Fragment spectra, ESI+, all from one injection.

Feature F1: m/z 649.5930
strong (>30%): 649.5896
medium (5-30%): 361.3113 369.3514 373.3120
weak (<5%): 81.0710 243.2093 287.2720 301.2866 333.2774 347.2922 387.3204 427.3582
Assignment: A weak lead: CE 18:2, C45H76O2, [M+H]+. Confidence 0.56. Observed at 10.6 min.
Fragment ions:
  243.2093 C18H27+
  287.2720 C21H35+
  333.2774 C22H37O2+
  347.2922 C23H39O2+
  361.3113 C24H41O2+
  369.3514 C27H45+
  373.3120 C25H41O2+
  427.3582 C29H47O2+
  649.5896 precursor

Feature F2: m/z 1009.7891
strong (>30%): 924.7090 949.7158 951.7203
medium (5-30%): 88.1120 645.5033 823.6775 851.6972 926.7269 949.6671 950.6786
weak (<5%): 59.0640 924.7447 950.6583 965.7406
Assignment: Tentative composition C65H105N2O6+. This ion alone may not settle the call. Confidence 0.66. Observed at 9.8 min.
Fragment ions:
  88.1120 C5H14N+
  823.6775 C53H91O6+
  851.6972 C57H91N2O3+
  924.7090 C60H94NO6+
  924.7447 C61H98NO5+
  926.7269 C60H96NO6+
  949.7158 C62H95NO6+•
  951.7203 C61H95N2O6+

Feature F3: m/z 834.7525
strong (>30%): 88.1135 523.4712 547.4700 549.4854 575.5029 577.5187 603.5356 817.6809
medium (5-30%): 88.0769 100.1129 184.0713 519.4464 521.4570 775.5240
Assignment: Tentative composition C52H100NO6+. Confidence 0.63. Observed at 9.5 min.
Fragment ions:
  521.4570 C33H61O4+
  523.4712 C33H63O4+
  547.4700 C35H63O4+
  549.4854 C35H65O4+
  575.5029 C37H67O4+
  577.5187 C37H69O4+
  603.5356 C39H71O4+

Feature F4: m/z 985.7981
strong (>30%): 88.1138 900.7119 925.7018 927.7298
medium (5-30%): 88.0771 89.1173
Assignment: Tentative composition C63H105N2O6+. This ion alone may not settle the call. Observed at 9.9 min.

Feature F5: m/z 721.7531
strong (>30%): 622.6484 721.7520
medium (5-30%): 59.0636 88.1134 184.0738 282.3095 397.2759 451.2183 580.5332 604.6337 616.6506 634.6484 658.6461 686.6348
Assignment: Tentative formulas, best first: C47H97N2O2+, score 0.15. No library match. Observed at 9.0 min.

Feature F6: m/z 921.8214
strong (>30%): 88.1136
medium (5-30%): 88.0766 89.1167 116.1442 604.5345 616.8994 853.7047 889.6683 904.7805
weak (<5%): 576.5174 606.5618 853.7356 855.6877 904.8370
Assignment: Tentative composition C59H110NaO5+. This ion alone may not settle the call. Observed at 10.3 min.

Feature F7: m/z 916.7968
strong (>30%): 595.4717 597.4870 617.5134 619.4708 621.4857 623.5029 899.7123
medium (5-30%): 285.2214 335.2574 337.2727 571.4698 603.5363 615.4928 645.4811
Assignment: Composition C57H106NO7+; not identified further. A better scan would help confirm this. Observed at 9.6 min.

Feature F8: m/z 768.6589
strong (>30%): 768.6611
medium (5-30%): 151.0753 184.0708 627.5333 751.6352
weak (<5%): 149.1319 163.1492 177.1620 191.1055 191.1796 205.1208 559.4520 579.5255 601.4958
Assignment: Precursor loses NH3 to 751.6352. Small ions: 163.1492 C12H19+, 149.1319 C11H17+. No confident formula. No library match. Observed at 9.4 min.

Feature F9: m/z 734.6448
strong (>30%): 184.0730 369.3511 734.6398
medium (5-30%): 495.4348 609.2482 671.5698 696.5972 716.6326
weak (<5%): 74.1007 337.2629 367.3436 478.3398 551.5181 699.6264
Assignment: Precursor loses H2O to 716.6326. No confident formula. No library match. Observed at 9.2 min.

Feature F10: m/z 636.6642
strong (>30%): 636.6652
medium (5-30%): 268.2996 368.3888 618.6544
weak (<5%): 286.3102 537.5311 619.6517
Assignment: [M+H]+ of C42H85NO2; a weak lead is N-[(2S,3R)-3-hydroxyoctadecan-2-yl]tetracosanamide, CCCCCCCCCCCCCCCCCCCCCCCC(=O)NC(C)C(O)CCCCCCCCCCCCCCC or something close to it. Confidence 0.53. Observed at 9.2 min.
Candidates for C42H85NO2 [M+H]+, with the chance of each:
  N-[(2S,3R)-3-hydroxyoctadecan-2-yl]tetracosanamide, CCCCCCCCCCCCCCCCCCCCCCCC(=O)NC(C)C(O)CCCCCCCCCCCCCCC 0.53
  N-(1-hydroxyoctadecan-2-yl)tetracosanamide, CCCCCCCCCCCCCCCCCCCCCCCC(=O)NC(CO)CCCCCCCCCCCCCCCC 0.05
  something else 0.42
Fragment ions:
  268.2996 C18H38N+
  286.3102 C18H40NO+
  368.3888 C24H50NO+
  618.6544 C42H84NO+
  636.6652 precursor

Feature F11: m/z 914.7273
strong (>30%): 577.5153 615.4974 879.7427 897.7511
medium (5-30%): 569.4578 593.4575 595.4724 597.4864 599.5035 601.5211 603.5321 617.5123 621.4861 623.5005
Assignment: Tentative composition C59H96NO6+. A better scan would help confirm this. Confidence 0.80. Observed at 9.4 min.
Fragment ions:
  569.4578 C37H61O4+
  577.5153 C37H69O4+
  593.4575 C39H61O4+
  595.4724 C39H63O4+
  597.4864 C39H65O4+
  599.5035 C39H67O4+
  601.5211 C39H69O4+
  603.5321 C39H71O4+
  615.4974 C39H67O5+
  617.5123 C39H69O5+
  621.4861 C41H65O4+
  623.5005 C41H67O4+

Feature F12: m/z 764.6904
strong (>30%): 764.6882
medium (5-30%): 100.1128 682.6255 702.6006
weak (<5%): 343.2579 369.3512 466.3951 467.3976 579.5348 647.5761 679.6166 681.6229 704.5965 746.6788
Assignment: Precursor loses H2O to 746.6788. Small ions: 100.1128 C6H14N+. No confident formula. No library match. Observed at 9.2 min.

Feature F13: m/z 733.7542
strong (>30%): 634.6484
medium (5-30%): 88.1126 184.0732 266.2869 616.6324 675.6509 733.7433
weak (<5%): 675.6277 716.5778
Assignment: Small ions: 88.1126 C5H14N+. Tentative formulas, best first: C48H97N2O2+, score 0.27. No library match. Observed at 9.0 min.

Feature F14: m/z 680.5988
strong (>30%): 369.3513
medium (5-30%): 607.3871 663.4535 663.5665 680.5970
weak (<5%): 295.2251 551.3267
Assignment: [M+NH4]+ of C45H74O3; a weak lead is CCCc1oc(CCCCCCCCC(=O)OC2CCC3(C)C(=CCC4C3CCC3(C)C(C(C)CCCC(C)C)CCC43)C2)c(C)c1C or something close to it. Class: Steroids and steroid derivatives. A better scan would help confirm this. Confidence 0.52. Observed at 9.9 min.
Candidates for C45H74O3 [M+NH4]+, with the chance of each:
  CCCCCc1oc(CCCCCCC(=O)OC2CCC3(C)C(=CCC4C3CCC3(C)C(C(C)CCCC(C)C)CCC43)C2)c(C)c1C 0.12
  CCCc1oc(CCCCCCCCC(=O)OC2CCC3(C)C(=CCC4C3CCC3(C)C(C(C)CCCC(C)C)CCC43)C2)c(C)c1C 0.09
  something else 0.79
Fragment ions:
  295.2251 C18H31O3+
  369.3513 C27H45+
  680.5970 precursor

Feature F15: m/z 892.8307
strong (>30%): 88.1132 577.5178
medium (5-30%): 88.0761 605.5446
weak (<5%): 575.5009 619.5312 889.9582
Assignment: Composition C56H110NO6+; not identified further. Observed at 10.2 min.

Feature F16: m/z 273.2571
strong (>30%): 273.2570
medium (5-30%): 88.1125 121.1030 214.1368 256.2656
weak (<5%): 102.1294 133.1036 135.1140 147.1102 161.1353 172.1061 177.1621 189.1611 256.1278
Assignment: Tentative composition C20H33+. Observed at 10.9 min.

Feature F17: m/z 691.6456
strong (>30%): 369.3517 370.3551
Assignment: Tentative formulas, best first: C42H83N4O3+, score 0.08. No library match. Observed at 10.6 min.

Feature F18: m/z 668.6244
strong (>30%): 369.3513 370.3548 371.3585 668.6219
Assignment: Tentative composition C45H80NO2+. The selected precursor is its M+2 isotope peak. Observed at 10.6 min.

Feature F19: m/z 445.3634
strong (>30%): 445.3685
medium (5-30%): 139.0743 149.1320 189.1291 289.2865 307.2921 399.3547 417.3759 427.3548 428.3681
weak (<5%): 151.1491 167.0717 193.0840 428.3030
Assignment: Precursor loses H2O to 427.3548. Small ions: 151.1491 C11H19+, 149.1320 C11H17+. No confident formula. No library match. Observed at 9.6 min.

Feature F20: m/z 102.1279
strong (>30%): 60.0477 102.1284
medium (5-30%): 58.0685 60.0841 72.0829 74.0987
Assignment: Tentative composition C6H16N+. Observed at 9.1 min.

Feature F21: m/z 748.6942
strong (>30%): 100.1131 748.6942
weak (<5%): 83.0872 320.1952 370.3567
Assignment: Tentative composition C51H90NO2+. Confidence 0.43. Observed at 10.6 min.

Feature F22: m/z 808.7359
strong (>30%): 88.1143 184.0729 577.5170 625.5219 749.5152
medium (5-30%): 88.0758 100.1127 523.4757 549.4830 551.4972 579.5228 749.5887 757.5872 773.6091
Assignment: Small ions: 100.1127 C6H14N+, 88.0758 C4H10NO+. No confident formula. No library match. Observed at 9.5 min.

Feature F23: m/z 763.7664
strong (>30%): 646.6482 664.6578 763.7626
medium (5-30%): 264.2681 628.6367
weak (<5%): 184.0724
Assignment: C49H99N2O3+; most likely C49H95NO3 as [M+NH4]+. No structure assigned. Confidence 0.75. Observed at 9.0 min.
Fragment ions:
  264.2681 C18H34N+
  646.6482 C43H84NO2+
  664.6578 C43H86NO3+
  763.7626 precursor

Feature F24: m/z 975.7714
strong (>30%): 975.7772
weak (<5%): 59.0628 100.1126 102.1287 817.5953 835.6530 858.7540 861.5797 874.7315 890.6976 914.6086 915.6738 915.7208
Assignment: Tentative composition C61H103N2O7+. This ion alone may not settle the call. Confidence 0.80. Observed at 9.5 min.
Fragment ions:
  100.1126 C6H14N+
  102.1287 C6H16N+
  817.5953 C52H81O7+
  835.6530 C52H87N2O6+
  874.7315 C57H96NO5+
  890.6976 C60H92NO4+
  915.7208 C58H95N2O6+
  975.7772 precursor

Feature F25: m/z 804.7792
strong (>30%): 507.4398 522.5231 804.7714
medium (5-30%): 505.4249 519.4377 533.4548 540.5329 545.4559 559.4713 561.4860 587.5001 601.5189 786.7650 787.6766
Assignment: Tentative composition C52H102NO4+. Confidence 0.53. Observed at 9.7 min.
Candidates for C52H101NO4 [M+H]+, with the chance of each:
  CCCCCCCCC=CCCCCCCCC(=O)OCC(NC(=O)CCCCCCCCCCCCCCC)C(O)CCCCCCCCCCCCCCC (in silico) 0.14
  something else 0.86
Fragment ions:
  507.4398 C32H59O4+
  522.5231 C34H68NO2+
  540.5329 C34H70NO3+
  786.7650 C52H100NO3+
  804.7714 precursor

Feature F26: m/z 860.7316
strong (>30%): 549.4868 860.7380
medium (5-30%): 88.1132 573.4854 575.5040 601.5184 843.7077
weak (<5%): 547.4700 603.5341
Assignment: Tentative composition C53H98NO7+. Observed at 9.6 min.
Fragment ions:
  547.4700 C35H63O4+
  549.4868 C35H65O4+
  573.4854 C37H65O4+
  575.5040 C37H67O4+
  601.5184 C39H69O4+
  603.5341 C39H71O4+
  843.7077 C53H95O7+
  860.7380 precursor

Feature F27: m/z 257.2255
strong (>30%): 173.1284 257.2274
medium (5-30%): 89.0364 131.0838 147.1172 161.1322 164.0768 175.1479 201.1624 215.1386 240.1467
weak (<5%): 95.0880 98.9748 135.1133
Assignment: Composition C19H29+; not identified further. A better scan would help confirm this. Observed at 10.9 min.

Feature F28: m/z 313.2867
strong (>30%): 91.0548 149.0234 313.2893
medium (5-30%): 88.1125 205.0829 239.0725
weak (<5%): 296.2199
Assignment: Small ions: 91.0548 C7H7+, 88.1125 C5H14N+. Commonly read as 91.0548 (benzyl or tropylium), though other structures fit. No confident formula. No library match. Observed at 10.9 min.

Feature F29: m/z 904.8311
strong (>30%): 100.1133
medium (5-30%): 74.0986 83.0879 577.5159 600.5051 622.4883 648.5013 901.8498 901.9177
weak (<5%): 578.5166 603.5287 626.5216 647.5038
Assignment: Tentative composition C57H110NO6+. A better scan would help confirm this. Observed at 10.3 min.

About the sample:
Sample origin: Homo sapiens
Sample: clinical group: scleroderma, high risk, borderline pulmonary pressures; treatment: rest; method: reversed-phase LC-MS, positive mode, QTOF; material: plasma
Project: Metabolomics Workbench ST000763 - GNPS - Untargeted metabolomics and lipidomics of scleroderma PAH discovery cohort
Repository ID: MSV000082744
